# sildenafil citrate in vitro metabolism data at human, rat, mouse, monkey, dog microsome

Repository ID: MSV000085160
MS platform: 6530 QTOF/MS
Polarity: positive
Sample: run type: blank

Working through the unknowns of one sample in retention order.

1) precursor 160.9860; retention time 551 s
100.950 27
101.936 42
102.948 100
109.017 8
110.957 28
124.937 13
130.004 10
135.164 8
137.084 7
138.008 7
Reads as inorganic or metal-containing ion. Estimated probability 0.65.

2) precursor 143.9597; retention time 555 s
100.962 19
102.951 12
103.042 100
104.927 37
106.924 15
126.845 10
Reads as inorganic or metal-containing ion. Estimated probability 0.65.

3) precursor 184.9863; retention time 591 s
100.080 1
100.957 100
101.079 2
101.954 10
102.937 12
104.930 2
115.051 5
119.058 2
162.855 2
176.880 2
Reads as inorganic or metal-containing ion. Estimated probability 0.80.

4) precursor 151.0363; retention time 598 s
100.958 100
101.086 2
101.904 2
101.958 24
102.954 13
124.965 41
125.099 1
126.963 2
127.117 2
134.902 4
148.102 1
Reads as inorganic or metal-containing ion. Estimated probability 0.80.

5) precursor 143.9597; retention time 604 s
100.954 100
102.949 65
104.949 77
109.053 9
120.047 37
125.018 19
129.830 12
Reads as inorganic or metal-containing ion. Estimated probability 0.65.

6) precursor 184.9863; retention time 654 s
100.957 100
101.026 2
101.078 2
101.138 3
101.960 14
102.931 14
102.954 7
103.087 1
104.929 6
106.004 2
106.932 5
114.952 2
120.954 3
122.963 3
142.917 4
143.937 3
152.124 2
Reads as inorganic or metal-containing ion. Estimated probability 0.80.

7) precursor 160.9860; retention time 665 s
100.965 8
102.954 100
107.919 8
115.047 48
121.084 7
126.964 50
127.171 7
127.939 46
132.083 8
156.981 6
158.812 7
Reads as inorganic or metal-containing ion. Estimated probability 0.65.

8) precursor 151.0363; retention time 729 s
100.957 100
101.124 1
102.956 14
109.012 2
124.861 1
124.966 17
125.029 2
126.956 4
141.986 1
Reads as inorganic or metal-containing ion. Estimated probability 0.80.
